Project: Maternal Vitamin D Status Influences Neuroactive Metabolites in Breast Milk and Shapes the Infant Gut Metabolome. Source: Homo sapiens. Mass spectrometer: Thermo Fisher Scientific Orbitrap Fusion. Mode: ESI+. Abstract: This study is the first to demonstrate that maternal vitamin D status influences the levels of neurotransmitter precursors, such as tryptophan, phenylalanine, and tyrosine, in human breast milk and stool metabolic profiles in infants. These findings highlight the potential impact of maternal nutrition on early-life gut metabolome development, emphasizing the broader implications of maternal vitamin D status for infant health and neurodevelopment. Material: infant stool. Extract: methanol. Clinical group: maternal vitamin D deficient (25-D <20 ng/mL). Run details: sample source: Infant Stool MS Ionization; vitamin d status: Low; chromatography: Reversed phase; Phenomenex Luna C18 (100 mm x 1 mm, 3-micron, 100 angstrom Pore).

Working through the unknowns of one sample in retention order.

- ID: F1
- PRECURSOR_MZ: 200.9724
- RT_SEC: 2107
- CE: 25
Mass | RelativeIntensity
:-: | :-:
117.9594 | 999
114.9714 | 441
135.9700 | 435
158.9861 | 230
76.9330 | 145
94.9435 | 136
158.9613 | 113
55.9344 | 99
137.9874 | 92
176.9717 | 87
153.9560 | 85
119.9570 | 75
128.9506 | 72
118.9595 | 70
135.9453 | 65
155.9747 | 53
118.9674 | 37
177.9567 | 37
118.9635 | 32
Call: Reads as inorganic or metal-containing ion. Estimated probability 0.80.

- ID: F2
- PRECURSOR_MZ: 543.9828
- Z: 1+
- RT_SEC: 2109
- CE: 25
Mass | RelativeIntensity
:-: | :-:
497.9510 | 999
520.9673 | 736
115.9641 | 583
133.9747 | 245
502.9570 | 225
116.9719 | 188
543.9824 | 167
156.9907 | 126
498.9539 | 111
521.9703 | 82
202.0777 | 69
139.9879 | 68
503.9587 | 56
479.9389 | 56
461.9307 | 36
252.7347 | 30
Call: Reads as inorganic or metal-containing ion. Estimated probability 0.80.

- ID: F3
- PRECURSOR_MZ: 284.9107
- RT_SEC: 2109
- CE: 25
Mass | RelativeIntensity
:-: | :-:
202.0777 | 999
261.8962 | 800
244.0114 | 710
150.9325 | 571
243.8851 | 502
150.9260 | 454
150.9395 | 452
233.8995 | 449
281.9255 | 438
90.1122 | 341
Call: Reads as inorganic or metal-containing ion. Estimated probability 0.65.
